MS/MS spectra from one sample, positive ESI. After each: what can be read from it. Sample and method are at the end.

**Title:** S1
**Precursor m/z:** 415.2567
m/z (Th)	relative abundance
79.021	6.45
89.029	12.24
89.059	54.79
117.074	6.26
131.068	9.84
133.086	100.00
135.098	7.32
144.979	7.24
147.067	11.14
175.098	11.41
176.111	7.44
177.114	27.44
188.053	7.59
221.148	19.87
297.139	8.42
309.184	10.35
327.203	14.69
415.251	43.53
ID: [M+H]+ of C18H38O10, probably Nonaethylene glycol, OCCOCCOCCOCCOCCOCCOCCOCCOCCO. It comes off at 2.0 min.
Chance of each structure for C18H38O10 [M+H]+: Nonaethylene glycol, OCCOCCOCCOCCOCCOCCOCCOCCOCCO 0.78 | other 0.22
Peaks: 415.251: precursor | 327.203: C14H31O8+ loss of C4H8O2 | 177.114: C8H17O4+ | 175.098: C8H15O4+ | 133.086: C6H13O3+ | 89.059: C4H9O2+

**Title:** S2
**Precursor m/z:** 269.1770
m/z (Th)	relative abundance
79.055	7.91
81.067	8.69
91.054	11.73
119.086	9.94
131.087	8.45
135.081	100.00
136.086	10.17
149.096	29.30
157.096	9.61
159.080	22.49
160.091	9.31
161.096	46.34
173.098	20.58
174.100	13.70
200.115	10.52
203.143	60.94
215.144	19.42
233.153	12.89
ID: [M+H]+ of C15H24O4, probably CC1=CC(=O)C2C(C)(C)C(O)CCC2(C)C1(O)CO. It comes off at 2.1 min.
Chance of each structure for C15H24O4 [M+H]+: CC1=CC(=O)C2C(C)(C)C(O)CCC2(C)C1(O)CO 0.82 | CC1(C)CCCC2(C)C1C(=O)C=C(CO)C2(O)CO 0.03 | other 0.15
Peaks: 233.153: C15H21O2+ loss of 2 H2O | 215.144: C15H19O+ loss of 3 H2O | 203.143: C14H19O+ loss of CH6O3 | 173.098: C12H13O+ loss of C3H12O3 | 149.096: C10H13O+ loss of C5H12O3 | 135.081: C9H11O+ loss of C6H14O3 | 131.087: C10H11+ loss of C5H14O4 | 119.086: C9H11+ loss of C6H14O4 | 91.054: C7H7+ loss of C8H18O4 | 79.055: C6H7+ loss of C9H18O4

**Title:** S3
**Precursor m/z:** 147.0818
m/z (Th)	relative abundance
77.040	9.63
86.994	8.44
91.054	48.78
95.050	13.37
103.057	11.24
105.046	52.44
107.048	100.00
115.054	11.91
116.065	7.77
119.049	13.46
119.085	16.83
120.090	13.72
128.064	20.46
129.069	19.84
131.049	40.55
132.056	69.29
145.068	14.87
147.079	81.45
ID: Likely formula C10H10O ([M+H]+, ion C10H11O+). It comes off at 2.3 min.
Chance of each structure for C10H10O [M+H]+: 4-Phenyl-3-buten-2-one, CC(=O)C=Cc1ccccc1 0.19 | other 0.81
Peaks: 147.079: precursor | 131.049: C9H7O+ loss of CH4 | 129.069: C10H9+ loss of H2O | 119.085: C9H11+ loss of CO | 119.049: C8H7O+ loss of C2H4 | 115.054: C9H7+ loss of CH4O | 107.048: C7H7O+ loss of C3H4 | 95.050: C6H7O+ loss of C4H4 | 91.054: C7H7+ loss of C3H4O | 77.040: C6H5+ loss of C4H6O

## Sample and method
Acquired on: Maxis II HD Bruker q-TOF
Sample: run type: standard; material: 2-(aminomethyl)-3-(1-hydroxypropyl)phenol
Data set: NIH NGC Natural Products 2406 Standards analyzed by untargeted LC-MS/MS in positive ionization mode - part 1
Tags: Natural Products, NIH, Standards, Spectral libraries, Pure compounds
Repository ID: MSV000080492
